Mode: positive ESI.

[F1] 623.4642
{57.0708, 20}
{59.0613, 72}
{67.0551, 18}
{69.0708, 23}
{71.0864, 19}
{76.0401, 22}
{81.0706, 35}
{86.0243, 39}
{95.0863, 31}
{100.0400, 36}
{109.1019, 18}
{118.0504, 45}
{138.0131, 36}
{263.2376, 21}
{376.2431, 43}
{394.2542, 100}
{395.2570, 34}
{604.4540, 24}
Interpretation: By mass alone: 118.0504 C4H8NO3+, 100.0400 C4H6NO2+, 95.0863 C7H11+, 86.0243 C3H4NO2+, 81.0706 C6H9+, 76.0401 C2H6NO2+, 69.0708 C5H9+, 59.0613 C2H7N2+. It comes off at 7.7 min.

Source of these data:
Organism or sample type: Homo sapiens
Run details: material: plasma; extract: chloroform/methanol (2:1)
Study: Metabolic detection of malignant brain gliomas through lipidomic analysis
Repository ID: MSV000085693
